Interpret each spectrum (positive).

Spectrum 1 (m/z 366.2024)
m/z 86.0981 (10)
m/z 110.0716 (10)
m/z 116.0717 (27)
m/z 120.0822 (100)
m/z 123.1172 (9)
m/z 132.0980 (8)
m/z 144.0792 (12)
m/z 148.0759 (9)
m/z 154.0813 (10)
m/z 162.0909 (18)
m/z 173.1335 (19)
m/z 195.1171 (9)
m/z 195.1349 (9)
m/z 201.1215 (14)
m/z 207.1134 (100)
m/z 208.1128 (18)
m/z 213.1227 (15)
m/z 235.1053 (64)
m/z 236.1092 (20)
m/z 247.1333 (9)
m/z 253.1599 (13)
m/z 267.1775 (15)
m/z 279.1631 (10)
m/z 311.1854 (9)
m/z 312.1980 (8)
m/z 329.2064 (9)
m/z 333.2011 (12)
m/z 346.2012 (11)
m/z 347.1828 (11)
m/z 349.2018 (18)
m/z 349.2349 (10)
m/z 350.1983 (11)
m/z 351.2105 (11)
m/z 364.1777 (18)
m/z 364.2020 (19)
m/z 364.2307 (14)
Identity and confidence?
Ion C18H28N3O5+, likely [M+H]+ of C18H27N3O5; structure open. Eluted at 169 s.

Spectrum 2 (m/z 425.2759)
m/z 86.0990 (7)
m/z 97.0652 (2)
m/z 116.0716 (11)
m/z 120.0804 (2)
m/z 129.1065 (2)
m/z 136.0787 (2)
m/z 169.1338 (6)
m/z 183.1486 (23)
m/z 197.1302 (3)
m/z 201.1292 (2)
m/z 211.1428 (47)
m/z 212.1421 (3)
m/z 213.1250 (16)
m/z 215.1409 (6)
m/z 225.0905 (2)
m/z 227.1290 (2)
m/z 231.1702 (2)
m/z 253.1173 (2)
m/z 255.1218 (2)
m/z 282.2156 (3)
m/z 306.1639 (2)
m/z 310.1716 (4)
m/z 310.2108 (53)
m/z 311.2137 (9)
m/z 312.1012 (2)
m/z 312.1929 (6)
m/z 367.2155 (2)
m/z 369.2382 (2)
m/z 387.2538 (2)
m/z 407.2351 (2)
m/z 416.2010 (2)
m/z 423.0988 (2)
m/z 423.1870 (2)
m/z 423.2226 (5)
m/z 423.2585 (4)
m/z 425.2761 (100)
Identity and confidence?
Tentative composition C21H37N4O5+. A better scan would help confirm this. Eluted at 173 s.

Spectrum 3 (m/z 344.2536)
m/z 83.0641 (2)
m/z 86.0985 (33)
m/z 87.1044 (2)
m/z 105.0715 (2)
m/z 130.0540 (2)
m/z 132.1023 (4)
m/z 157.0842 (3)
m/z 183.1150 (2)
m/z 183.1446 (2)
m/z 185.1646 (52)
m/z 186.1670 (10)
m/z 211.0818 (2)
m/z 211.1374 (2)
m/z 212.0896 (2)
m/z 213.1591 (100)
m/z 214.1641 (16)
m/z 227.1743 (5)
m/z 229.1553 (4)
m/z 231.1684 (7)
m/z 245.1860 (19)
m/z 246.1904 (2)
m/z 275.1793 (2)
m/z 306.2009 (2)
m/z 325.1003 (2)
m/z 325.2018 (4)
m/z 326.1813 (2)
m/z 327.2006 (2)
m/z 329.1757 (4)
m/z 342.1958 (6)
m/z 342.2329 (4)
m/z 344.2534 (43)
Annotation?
Ion C17H34N3O4+, likely [M+H]+ of C17H33N3O4; structure open. A better scan would help confirm this. Eluted at 168 s.
Chance of each structure for C17H33N3O4 [M+H]+: Val-Ile-Ile, CCC(C)C(NC(=O)C(NC(=O)C(N)C(C)C)C(C)CC)C(=O)O 0.25; Val-Ile-Leu, CCC(C)C(NC(=O)C(N)C(C)C)C(=O)NC(CC(C)C)C(=O)O 0.05; Ile-Val-Ile, CCC(C)C(N)C(=O)NC(C(=O)NC(C(=O)O)C(C)CC)C(C)C 0.03; Ile-Val-Leu, CCC(C)C(N)C(=O)NC(C(=O)NC(CC(C)C)C(=O)O)C(C)C 0.03; Leu-Val-Ile, CCC(C)C(NC(=O)C(NC(=O)C(N)CC(C)C)C(C)C)C(=O)O 0.03; something else 0.61
Peaks: 132.1023: C6H14NO2+; 185.1646: C10H21N2O+; 213.1591: C11H21N2O2+; 227.1743: C12H23N2O2+; 245.1860: C12H25N2O3+ (loss of C5H9NO); 344.2534: precursor

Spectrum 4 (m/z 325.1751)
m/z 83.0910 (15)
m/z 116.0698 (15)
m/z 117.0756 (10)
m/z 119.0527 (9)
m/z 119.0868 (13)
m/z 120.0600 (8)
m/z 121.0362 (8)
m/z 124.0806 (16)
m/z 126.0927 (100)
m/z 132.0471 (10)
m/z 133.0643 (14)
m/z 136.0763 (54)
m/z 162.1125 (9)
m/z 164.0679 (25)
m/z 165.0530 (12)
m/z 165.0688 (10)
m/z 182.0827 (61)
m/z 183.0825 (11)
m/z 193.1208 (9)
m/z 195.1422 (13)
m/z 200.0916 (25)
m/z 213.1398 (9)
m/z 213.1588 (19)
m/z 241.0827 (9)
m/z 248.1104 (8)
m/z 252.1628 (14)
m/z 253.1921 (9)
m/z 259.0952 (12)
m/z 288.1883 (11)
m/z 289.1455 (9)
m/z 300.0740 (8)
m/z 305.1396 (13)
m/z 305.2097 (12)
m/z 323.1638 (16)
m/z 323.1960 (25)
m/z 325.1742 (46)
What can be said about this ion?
Tentative composition C16H25N2O5+. A better scan would help confirm this. Eluted at 168 s.

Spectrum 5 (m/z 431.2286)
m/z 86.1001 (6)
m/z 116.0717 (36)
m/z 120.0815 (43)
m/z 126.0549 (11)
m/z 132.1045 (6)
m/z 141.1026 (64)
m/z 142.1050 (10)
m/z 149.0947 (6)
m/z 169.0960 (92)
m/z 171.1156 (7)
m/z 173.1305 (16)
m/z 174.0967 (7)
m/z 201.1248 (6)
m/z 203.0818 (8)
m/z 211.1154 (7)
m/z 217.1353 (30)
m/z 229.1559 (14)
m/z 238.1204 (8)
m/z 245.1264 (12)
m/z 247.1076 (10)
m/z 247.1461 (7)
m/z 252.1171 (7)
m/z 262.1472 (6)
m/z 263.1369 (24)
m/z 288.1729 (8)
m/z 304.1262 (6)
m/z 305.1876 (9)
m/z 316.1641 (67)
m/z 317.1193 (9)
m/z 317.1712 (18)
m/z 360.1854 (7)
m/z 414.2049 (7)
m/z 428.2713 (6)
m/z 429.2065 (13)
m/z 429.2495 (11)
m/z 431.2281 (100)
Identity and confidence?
Ion C22H31N4O5+, likely [M+H]+ of C22H30N4O5; structure open. Likely class: Polypeptides. Eluted at 168 s.
Chance of each structure for C22H30N4O5 [M+H]+: CC(N)C(=O)N1CCCC1C(=O)NC(Cc1ccccc1)C(=O)N1CCCC1C(=O)O (in silico) 0.22; something else 0.78
Peaks: 116.0717: C5H10NO2+; 120.0815: C8H10N+; 126.0549: C6H8NO2+; 141.1026: C7H13N2O+; 203.0818: C11H11N2O2+; 229.1559: C11H21N2O3+; 247.1076: C13H15N2O3+; 305.1876: C17H25N2O3+; 316.1641: C17H22N3O3+; 414.2049: C22H28N3O5+ (loss of NH3); 431.2281: precursor

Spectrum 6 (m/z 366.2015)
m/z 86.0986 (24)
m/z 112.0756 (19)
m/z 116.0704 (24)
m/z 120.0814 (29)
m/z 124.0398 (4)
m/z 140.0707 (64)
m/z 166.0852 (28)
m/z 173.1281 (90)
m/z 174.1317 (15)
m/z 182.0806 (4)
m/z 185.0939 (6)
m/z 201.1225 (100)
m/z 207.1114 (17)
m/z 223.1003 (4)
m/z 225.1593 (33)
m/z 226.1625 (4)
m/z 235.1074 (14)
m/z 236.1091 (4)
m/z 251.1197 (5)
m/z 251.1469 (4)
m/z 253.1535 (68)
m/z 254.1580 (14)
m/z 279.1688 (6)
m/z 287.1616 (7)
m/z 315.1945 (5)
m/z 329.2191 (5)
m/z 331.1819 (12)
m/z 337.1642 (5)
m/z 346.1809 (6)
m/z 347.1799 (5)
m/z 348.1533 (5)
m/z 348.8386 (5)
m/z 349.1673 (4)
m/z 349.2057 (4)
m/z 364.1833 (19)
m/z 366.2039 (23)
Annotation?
Ion C18H28N3O5+, likely [M+H]+ of C18H27N3O5; structure open. Likely class: Polypeptides. Eluted at 173 s.
Chance of each structure for C18H27N3O5 [M+H]+: Ser-Leu-Phe, CC(C)CC(NC(=O)C(N)CO)C(=O)NC(Cc1ccccc1)C(=O)O 0.08; Ser-Ile-Phe, CCC(C)C(NC(=O)C(N)CO)C(=O)NC(Cc1ccccc1)C(=O)O 0.05; something else 0.87
Peaks: 112.0756: C6H10NO+; 116.0704: C5H10NO2+; 120.0814: C8H10N+; 124.0398: C6H6NO2+; 140.0707: C7H10NO2+; 173.1281: C8H17N2O2+; 201.1225: C9H17N2O3+; 225.1593: C12H21N2O2+; 235.1074: C12H15N2O3+; 253.1535: C13H21N2O3+; 287.1616: C13H23N2O5+ (loss of C5H5N); 366.2039: precursor

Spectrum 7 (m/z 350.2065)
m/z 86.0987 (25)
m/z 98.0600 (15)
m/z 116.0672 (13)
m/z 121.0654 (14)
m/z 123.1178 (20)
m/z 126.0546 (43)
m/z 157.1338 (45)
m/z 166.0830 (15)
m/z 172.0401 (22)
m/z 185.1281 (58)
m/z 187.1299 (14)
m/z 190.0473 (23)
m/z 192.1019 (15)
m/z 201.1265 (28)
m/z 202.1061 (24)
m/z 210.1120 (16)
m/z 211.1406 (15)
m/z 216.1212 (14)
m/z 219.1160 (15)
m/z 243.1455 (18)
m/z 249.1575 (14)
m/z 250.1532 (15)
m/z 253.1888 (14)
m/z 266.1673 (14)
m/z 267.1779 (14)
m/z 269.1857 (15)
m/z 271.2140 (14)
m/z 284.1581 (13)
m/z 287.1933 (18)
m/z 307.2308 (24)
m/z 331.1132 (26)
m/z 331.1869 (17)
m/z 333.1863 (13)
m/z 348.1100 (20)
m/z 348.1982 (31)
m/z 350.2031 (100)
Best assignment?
Small ions: 157.1338 C8H17N2O+, 123.1178 C9H15+, 121.0654 C8H9O+. Tentative formulas, best first: C18H28N3O4+ 0.13. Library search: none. Eluted at 168 s.

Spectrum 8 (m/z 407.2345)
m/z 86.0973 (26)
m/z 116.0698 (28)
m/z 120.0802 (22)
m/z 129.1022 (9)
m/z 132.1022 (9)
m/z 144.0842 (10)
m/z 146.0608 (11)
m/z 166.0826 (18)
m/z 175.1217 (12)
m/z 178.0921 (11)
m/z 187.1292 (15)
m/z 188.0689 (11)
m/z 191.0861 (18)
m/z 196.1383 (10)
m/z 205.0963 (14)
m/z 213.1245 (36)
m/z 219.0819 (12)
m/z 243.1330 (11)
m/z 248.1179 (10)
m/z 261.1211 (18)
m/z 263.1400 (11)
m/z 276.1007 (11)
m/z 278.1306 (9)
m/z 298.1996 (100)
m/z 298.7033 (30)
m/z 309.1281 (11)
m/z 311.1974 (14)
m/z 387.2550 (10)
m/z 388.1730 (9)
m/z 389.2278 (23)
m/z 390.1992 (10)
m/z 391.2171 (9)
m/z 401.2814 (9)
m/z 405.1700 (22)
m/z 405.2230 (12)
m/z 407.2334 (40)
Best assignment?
Small ions: 132.1022 C6H14NO2+, 120.0802 C8H10N+, 116.0698 C5H10NO2+, 86.0973 C5H12N+. No formula scored well. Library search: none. Eluted at 170 s.

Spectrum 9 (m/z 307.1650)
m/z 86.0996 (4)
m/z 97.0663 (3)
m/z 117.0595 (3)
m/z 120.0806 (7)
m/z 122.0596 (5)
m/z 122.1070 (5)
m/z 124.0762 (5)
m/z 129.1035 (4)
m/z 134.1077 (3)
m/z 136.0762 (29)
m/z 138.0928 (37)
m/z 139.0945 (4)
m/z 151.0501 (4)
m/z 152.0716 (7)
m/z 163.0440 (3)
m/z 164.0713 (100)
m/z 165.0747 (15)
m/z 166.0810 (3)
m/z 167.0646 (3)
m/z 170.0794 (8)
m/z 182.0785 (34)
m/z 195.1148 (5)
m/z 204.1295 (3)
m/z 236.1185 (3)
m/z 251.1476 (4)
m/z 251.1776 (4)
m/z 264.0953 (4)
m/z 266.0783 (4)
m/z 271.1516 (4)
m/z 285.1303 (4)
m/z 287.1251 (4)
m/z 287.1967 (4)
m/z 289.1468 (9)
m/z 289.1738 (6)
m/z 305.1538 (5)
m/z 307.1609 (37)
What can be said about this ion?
Ion C16H23N2O4+, likely [M+H]+ of C16H22N2O4; structure open. A better scan would help confirm this. Eluted at 172 s.
Peaks: 120.0806: C8H10N+; 122.0596: C7H8NO+; 124.0762: C7H10NO+; 136.0762: C8H10NO+; 152.0716: C8H10NO2+; 164.0713: C9H10NO2+

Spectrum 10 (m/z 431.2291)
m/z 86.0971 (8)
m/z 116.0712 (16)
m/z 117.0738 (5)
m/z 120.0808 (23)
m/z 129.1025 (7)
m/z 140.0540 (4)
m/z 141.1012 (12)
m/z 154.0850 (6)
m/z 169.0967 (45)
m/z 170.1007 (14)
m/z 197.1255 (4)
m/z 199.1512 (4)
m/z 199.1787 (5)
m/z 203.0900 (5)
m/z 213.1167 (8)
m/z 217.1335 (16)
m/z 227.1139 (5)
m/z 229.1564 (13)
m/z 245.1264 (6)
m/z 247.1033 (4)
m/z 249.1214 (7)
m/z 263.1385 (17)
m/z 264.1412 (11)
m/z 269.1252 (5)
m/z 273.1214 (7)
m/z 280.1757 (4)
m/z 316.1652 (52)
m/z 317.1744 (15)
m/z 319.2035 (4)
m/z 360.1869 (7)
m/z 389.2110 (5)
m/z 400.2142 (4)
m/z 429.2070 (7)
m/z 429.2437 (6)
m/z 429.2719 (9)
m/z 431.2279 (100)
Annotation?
Tentative composition C22H31N4O5+. Eluted at 169 s.
Peaks: 86.0971: C5H12N+; 116.0712: C5H10NO2+; 120.0808: C8H10N+; 129.1025: C6H13N2O+; 154.0850: C6H10N4O+•; 169.0967: C8H13N2O2+; 197.1255: C5H17N4O4+; 217.1335: C13H17N2O+; 227.1139: C9H15N4O3+; 229.1564: C14H19N3+•; 247.1033: C8H15N4O5+; 263.1385: C14H19N2O3+; 269.1252: C11H17N4O4+; 316.1652: C17H22N3O3+; 317.1744: C19H25O4+; 319.2035: C18H27N2O3+; 431.2279: precursor

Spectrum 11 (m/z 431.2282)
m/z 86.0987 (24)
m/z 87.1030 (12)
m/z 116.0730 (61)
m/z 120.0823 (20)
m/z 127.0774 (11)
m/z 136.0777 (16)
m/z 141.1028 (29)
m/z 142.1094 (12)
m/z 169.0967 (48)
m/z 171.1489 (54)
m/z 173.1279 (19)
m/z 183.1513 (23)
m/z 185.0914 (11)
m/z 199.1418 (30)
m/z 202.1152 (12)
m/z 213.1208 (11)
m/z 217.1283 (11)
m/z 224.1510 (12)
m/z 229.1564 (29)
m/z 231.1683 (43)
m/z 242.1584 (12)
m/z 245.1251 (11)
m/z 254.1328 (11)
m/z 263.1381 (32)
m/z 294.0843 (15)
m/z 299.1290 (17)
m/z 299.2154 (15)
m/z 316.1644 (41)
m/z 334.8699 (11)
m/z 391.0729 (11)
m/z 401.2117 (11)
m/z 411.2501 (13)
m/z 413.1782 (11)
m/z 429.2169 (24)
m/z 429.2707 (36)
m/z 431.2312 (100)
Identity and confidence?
Tentative composition C22H31N4O5+. Eluted at 172 s.

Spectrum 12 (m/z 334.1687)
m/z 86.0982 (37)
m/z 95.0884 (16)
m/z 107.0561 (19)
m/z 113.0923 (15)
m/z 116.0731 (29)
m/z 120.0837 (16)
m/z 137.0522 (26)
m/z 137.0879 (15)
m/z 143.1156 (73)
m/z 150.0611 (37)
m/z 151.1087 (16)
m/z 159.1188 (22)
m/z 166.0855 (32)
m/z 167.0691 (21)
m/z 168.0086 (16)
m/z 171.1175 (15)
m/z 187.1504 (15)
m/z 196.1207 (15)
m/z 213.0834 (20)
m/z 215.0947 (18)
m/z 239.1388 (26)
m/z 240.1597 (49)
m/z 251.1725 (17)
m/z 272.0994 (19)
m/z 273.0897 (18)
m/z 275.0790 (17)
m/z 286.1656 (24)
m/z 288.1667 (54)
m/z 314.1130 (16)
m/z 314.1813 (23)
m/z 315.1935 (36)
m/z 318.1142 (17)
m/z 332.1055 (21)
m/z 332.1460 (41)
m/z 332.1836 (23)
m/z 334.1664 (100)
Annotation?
Tentative composition C15H28NO5S+. A better scan would help confirm this. Much of the strong signal is not assigned to this ion. Eluted at 170 s.

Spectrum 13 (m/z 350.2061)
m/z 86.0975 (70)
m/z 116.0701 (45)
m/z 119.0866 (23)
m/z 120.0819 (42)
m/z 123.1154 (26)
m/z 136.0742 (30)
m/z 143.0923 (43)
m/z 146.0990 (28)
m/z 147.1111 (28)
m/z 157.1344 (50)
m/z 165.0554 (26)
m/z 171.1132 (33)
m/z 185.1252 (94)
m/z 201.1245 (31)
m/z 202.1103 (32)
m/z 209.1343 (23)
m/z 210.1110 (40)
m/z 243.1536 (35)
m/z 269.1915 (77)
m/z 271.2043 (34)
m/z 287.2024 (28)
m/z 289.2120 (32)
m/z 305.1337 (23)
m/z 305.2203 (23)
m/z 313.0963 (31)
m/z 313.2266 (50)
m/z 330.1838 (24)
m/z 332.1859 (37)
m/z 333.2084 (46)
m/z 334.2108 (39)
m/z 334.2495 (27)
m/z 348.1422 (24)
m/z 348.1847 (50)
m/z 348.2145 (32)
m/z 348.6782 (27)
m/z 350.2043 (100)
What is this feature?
Small ions: 157.1344 C8H17N2O+, 143.0923 C5H11N4O+, 116.0701 C5H10NO2+. No formula scored well. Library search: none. Eluted at 170 s.

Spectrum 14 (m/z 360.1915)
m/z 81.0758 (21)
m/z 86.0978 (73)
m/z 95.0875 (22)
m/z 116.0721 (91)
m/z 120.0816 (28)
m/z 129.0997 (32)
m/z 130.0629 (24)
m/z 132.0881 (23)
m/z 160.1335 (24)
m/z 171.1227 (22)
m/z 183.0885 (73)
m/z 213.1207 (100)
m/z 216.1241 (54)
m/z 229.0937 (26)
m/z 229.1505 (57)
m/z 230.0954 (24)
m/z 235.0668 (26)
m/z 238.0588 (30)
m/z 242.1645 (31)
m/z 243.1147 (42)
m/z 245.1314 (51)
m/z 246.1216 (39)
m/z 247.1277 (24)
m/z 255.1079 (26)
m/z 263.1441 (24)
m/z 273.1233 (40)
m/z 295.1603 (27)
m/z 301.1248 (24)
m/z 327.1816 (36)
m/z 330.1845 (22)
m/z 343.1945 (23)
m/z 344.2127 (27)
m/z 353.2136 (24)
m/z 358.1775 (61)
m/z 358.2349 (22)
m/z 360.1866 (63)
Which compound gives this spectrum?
Ion formula C19H26N3O4+; adduct and structure open. A better scan would help confirm this. Eluted at 171 s.

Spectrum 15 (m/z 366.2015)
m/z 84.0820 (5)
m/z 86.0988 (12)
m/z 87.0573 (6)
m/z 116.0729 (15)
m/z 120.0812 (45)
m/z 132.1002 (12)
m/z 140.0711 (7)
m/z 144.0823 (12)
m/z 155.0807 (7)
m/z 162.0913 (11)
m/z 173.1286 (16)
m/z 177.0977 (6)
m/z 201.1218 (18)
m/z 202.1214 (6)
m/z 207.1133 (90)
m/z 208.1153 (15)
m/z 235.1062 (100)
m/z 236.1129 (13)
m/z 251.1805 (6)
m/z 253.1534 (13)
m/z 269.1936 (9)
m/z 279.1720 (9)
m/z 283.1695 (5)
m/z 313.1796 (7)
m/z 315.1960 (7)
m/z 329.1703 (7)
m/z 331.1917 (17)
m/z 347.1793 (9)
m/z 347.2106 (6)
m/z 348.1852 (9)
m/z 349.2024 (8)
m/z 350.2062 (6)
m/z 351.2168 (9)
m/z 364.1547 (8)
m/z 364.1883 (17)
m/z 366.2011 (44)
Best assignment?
Ion formula C18H28N3O5+; adduct and structure open. A better scan would help confirm this. Eluted at 170 s.

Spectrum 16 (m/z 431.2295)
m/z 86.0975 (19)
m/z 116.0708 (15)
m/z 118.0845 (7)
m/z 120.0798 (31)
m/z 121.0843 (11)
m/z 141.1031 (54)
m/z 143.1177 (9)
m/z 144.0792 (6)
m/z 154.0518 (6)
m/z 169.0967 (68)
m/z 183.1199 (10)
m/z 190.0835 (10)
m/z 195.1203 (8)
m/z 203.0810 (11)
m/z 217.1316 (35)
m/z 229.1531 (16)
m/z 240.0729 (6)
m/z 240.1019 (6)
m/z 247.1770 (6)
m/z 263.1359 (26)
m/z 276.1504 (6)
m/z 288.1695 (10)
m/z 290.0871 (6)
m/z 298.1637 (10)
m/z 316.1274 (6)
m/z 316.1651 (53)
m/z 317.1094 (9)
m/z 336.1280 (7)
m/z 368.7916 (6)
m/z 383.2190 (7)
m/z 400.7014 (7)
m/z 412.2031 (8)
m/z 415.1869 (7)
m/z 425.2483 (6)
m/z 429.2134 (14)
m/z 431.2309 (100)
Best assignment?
Tentative composition C22H31N4O5+. Eluted at 170 s.
Peaks: 116.0708: C5H10NO2+; 141.1031: C7H13N2O+; 143.1177: C7H15N2O+; 169.0967: C8H13N2O2+; 203.0810: C11H11N2O2+; 240.1019: C15H14NO2+; 247.1770: C10H23N4O3+; 263.1359: C9H19N4O5+; 288.1695: C16H22N3O2+; 316.1651: C17H22N3O3+; 431.2309: precursor

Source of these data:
Species: Mus musculus
Instrument: maXis
Preparation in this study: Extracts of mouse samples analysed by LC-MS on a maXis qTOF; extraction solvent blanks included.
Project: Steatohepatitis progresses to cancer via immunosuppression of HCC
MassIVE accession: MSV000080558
